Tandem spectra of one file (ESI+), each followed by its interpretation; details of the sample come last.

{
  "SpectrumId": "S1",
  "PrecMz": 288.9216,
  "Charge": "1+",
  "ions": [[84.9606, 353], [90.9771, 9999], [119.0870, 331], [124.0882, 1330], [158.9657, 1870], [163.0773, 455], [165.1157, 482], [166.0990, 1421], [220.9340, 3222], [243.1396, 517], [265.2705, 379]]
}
Reads as inorganic or metal-containing ion. Observed at 3.4 min.

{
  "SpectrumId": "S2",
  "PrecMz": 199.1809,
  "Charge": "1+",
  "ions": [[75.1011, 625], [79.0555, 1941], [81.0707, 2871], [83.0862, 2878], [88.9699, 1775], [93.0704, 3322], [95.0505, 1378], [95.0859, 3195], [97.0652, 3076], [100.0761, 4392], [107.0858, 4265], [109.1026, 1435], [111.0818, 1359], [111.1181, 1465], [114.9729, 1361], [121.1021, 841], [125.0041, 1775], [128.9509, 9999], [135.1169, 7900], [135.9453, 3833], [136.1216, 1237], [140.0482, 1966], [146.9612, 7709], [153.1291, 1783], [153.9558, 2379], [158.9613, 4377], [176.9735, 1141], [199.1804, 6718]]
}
Best ion formula, uncertain: C11H23N2O+. This spectrum alone may not be enough to confirm it. Observed at 3.7 min.

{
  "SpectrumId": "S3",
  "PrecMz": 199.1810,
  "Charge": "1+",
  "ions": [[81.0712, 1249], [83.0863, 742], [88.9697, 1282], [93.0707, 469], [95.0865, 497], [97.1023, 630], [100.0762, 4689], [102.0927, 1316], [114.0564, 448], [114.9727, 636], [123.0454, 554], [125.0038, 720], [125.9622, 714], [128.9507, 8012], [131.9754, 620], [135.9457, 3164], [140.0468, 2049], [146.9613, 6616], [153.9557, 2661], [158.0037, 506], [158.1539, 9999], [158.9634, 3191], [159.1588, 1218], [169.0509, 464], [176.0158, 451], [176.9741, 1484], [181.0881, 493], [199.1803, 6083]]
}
Best ion formula, uncertain: C11H23N2O+. This spectrum alone may not be enough to confirm it. Some main peaks are unassigned, so the spectrum may be mixed. Observed at 4.0 min.

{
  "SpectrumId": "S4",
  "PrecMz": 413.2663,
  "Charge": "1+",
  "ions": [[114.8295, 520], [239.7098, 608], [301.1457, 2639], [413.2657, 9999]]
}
Composition C24H38NaO4+; not identified further. A better scan would help confirm this. Observed at 4.5 min.

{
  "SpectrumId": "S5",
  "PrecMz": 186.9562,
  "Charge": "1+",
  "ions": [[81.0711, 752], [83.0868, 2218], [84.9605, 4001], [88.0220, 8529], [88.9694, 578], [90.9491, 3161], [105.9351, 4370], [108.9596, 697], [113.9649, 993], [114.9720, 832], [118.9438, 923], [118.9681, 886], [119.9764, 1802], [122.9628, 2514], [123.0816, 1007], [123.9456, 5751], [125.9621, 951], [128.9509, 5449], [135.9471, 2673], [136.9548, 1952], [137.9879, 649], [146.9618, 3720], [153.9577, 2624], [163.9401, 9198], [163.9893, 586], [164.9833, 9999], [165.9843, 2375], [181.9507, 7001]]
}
Reads as inorganic or metal-containing ion. Observed at 1.7 min.

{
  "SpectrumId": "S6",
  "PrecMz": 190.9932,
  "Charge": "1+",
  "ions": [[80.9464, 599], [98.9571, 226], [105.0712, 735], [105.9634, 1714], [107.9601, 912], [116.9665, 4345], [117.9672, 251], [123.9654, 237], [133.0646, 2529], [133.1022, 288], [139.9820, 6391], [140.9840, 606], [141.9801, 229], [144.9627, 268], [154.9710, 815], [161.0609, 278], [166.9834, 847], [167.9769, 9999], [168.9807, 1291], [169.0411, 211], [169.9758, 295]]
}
Reads as inorganic or metal-containing ion. Observed at 1.6 min.

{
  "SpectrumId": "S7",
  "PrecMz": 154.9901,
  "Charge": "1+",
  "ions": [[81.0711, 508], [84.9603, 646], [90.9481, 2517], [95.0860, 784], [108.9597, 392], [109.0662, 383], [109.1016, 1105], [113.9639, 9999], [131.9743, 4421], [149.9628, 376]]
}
Likely iron adduct ion: FeC4H7N2O+. Observed at 3.0 min.

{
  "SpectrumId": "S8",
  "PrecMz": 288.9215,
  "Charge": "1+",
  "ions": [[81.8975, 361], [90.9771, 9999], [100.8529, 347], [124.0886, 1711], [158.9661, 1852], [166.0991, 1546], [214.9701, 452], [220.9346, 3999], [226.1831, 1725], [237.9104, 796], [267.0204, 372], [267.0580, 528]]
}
Reads as inorganic or metal-containing ion. Observed at 3.9 min.

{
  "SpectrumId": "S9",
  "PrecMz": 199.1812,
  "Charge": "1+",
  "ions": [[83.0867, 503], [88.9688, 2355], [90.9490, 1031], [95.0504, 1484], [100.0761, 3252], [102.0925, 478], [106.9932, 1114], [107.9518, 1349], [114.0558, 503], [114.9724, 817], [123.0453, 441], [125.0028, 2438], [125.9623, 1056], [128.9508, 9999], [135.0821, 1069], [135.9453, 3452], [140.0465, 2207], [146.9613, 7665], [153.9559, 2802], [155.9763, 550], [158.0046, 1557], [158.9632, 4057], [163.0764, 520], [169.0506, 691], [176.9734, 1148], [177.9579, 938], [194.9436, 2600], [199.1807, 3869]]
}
Best ion formula, uncertain: C11H23N2O+. This spectrum alone may not be enough to confirm it. Some main peaks are unassigned, so the spectrum may be mixed. Observed at 2.1 min.

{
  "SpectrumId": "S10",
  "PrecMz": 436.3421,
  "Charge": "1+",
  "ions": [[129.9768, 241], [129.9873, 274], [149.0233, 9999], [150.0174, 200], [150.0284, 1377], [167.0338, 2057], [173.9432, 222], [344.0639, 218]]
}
Ion C26H46NO4+, likely [M+NH4]+ of C26H42O4; structure open. Likely class: Benzene and substituted derivatives. Observed at 3.1 min.
Structure candidates for C26H42O4 [M+NH4]+, most likely first: Dinonyl phthalate, CCCCCCCCCOC(=O)c1ccccc1C(=O)OCCCCCCCCC 10% | dinonan-2-yl benzene-1,3-dicarboxylate, CCCCCCCC(C)OC(=O)c1cccc(C(=O)OC(C)CCCCCCC)c1 3% | Di(2,6-dimethyl-4-heptyl) phthalate, CC(C)CC(CC(C)C)OC(=O)c1ccccc1C(=O)OC(CC(C)C)CC(C)C 3% | something else 84%
Peak assignments: 149.0233 C8H5O3+ | 167.0338 C8H7O4+

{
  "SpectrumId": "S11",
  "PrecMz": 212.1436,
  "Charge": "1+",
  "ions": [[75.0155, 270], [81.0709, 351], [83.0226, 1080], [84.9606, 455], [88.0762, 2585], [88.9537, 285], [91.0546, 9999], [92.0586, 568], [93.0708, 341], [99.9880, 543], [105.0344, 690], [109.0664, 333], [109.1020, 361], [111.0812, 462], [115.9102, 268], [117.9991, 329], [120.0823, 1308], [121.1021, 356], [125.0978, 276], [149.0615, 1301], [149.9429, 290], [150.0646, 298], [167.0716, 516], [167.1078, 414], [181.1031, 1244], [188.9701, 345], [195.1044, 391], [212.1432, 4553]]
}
Composition C15H18N+; not identified further. A better scan would help confirm this. Observed at 2.6 min.
Peak assignments: 91.0546 C7H7+ (C8H11N lost) | 212.1432 C15H18N+ precursor

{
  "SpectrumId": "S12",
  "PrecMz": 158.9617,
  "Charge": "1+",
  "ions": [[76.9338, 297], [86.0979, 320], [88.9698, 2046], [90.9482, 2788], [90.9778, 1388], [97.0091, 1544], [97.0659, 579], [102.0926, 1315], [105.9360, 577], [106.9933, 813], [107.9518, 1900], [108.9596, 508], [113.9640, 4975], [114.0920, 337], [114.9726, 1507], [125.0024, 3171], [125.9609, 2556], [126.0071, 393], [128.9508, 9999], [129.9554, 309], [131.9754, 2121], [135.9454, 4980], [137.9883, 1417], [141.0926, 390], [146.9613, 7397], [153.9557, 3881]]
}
Reads as inorganic or metal-containing ion. Observed at 4.0 min.

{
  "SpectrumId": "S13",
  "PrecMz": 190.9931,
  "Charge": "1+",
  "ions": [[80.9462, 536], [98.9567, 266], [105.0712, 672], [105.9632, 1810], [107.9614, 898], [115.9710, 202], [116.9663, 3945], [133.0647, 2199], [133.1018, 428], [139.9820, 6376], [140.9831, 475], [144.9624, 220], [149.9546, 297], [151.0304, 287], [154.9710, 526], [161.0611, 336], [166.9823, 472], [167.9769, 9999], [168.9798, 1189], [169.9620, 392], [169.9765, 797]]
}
Reads as inorganic or metal-containing ion. Observed at 2.4 min.

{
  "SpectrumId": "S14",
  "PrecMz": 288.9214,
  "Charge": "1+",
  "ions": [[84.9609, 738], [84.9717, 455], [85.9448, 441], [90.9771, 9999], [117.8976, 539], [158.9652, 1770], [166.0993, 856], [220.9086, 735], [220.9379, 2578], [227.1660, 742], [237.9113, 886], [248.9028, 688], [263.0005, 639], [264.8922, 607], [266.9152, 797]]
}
Reads as inorganic or metal-containing ion. Observed at 2.0 min.

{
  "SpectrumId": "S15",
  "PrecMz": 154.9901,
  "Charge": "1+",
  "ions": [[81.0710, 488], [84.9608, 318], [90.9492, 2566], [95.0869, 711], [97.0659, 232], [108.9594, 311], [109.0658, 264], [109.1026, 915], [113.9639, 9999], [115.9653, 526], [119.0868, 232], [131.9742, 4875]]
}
Likely iron adduct ion: FeC4H7N2O+. Observed at 4.4 min.

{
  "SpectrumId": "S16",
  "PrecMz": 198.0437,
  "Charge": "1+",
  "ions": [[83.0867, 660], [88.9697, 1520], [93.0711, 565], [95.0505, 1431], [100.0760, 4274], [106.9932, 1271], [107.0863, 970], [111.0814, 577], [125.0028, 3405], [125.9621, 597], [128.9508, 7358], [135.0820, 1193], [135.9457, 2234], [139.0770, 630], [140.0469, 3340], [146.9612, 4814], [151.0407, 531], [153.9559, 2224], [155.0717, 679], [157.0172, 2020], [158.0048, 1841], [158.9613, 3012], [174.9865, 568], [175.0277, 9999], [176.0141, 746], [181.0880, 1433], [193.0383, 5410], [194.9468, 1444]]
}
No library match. Formula: undetermined. By mass alone: 100.0760 C5H10NO+. Observed at 2.8 min.

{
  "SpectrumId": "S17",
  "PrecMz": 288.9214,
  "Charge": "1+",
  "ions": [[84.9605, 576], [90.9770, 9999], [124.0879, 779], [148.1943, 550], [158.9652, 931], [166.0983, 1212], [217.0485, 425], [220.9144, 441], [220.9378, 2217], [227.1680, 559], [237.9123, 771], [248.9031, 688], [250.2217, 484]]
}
Reads as inorganic or metal-containing ion. Observed at 2.4 min.

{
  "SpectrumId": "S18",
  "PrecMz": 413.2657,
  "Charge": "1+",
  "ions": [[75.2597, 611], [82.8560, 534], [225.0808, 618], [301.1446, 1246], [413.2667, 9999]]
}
Composition C24H38NaO4+; not identified further. A better scan would help confirm this. Observed at 1.3 min.

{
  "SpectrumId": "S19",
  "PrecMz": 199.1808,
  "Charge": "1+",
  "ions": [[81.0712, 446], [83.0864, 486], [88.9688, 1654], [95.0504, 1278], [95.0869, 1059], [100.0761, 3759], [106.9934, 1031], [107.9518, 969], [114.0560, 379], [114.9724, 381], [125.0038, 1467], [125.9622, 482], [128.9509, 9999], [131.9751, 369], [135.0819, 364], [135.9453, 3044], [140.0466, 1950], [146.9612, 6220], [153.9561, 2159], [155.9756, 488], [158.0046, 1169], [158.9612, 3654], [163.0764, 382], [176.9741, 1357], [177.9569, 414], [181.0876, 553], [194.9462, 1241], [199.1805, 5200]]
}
Best ion formula, uncertain: C11H23N2O+. This spectrum alone may not be enough to confirm it. Some main peaks are unassigned, so the spectrum may be mixed. Observed at 2.7 min.

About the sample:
Source given for the study: environmental samples
MS platform: Q-Exactive
Preparation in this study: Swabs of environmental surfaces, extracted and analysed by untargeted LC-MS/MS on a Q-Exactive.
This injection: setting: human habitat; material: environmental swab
Study: MS Human Habitat Group 2
